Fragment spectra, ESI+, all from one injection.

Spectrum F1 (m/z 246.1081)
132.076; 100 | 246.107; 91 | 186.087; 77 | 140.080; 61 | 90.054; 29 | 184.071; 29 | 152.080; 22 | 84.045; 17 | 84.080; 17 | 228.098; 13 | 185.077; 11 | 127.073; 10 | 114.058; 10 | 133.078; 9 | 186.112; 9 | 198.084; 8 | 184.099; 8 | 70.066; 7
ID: Best ion formula, uncertain: C9H16N3O5+. (p = 0.54). Eluted at 17 s.
Assigned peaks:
- 246.107 C9H16N3O5+ precursor
- 186.087 C7H12N3O3+ (C2H4O2 lost)
- 184.071 C7H10N3O3+ (C2H6O2 lost)
- 132.076 C4H10N3O2+
- 90.054 C3H8NO2+
- 84.080 C5H10N+
- 84.045 C4H6NO+
- 70.066 C4H8N+
Ranked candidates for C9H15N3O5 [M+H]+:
- 0.18 CN(CC(=O)O)C(=N)NCCCC(=O)C(=O)O (in silico)
- 0.82 not listed

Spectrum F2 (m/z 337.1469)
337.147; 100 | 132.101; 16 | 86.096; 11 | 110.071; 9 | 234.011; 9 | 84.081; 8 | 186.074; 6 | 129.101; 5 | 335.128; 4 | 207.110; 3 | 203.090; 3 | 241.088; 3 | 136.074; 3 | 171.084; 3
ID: By mass alone: 110.071 C5H8N3+, 86.096 C5H12N+, 84.081 C5H10N+. Possible markers: 110.071 (histidine immonium), 86.096 (leucine or isoleucine immonium), 84.081 (lysine or pipecolate immonium). Eluted at 21 s.

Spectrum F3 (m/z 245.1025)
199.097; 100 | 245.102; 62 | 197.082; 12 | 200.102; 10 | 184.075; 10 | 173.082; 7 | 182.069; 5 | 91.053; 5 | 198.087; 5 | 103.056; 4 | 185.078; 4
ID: Neutral losses: CH2O2 to 199.097. Ranked ion formulas (unconfirmed): C12H13N4O2+, score 0.35. Eluted at 59 s.

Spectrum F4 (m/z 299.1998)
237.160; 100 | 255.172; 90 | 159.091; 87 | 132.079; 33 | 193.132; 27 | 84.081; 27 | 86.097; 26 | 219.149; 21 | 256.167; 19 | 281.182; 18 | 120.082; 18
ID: By mass alone: 86.097 C5H12N+, 84.081 C5H10N+. Possible markers: 86.097 (leucine or isoleucine immonium), 84.081 (lysine or pipecolate immonium). Eluted at 162 s.

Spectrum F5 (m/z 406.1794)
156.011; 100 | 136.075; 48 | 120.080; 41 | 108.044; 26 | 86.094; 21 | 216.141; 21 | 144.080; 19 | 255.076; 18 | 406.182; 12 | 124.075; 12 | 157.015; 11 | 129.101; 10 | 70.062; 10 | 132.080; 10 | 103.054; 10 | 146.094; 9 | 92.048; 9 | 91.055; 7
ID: Best ion formula, uncertain: C20H28N3O4S+. (p = 0.64). Eluted at 195 s.
Assigned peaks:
- 406.182 C20H28N3O4S+ precursor
- 255.076 C14H11N2O3+
- 216.141 C11H22NOS+
- 156.011 C6H6NO2S+
- 144.080 C10H10N+
- 136.075 C8H10NO+
- 132.080 C9H10N+
- 124.075 C7H10NO+
- 120.080 C8H10N+
- 108.044 C6H6NO+
- 103.054 C8H7+

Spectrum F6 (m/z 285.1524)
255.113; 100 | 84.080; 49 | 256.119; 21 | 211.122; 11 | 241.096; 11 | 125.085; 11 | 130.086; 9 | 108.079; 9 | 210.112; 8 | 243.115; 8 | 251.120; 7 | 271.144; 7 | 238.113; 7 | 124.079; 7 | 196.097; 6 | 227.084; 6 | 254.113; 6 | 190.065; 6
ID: By mass alone: 130.086 C6H12NO2+, 84.080 C5H10N+. Possible markers: 84.080 (lysine or pipecolate immonium). Eluted at 203 s.

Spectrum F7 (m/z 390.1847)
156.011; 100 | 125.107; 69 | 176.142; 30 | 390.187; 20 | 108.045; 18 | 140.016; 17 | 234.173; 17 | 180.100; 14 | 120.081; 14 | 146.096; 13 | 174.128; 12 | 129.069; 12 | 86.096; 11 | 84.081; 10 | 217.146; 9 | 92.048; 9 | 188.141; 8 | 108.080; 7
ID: Ion C20H28N3O3S+, likely [M+H]+ of C20H27N3O3S; structure open. Likely class: Benzene and substituted derivatives. (p = 0.76). Eluted at 209 s.
Assigned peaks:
- 390.187 C20H28N3O3S+ precursor
- 176.142 C12H18N+
- 156.011 C6H6NO2S+
- 146.096 C10H12N+
- 140.016 C6H6NOS+
- 129.069 C10H9+
- 125.107 C7H13N2+
- 120.081 C8H10N+
- 108.080 C7H10N+
- 108.045 C6H6NO+
- 92.048 C6H6N+
- 86.096 C5H12N+
- 84.081 C5H10N+
Ranked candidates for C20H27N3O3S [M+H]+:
- 0.13 CC(C)CN(CC(=O)C(N)Cc1ccccc1)S(=O)(=O)c1ccc(N)cc1 (in silico)
- 0.87 not listed

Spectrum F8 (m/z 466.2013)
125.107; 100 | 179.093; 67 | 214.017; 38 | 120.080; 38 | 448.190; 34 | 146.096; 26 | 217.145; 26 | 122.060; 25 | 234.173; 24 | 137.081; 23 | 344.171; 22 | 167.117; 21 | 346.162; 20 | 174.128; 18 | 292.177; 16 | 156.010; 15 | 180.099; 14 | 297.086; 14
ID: Neutral losses: H2O to 448.190. By mass alone: 167.117 C9H15N2O+, 146.096 C10H12N+, 125.107 C7H13N2+, 122.060 C7H8NO+, 120.080 C8H10N+. Possible markers: 120.080 (phenylalanine immonium). Eluted at 213 s.

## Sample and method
Organism or sample type: Homo sapiens
MS platform: maXis
Preparation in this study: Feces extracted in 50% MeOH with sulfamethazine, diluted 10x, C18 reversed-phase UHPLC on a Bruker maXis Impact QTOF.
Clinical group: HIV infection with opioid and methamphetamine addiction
Extract: 50% methanol
Method: C18 RP-UHPLC, Bruker maXis Impact
Material: feces
Treatment: no buffer
Title: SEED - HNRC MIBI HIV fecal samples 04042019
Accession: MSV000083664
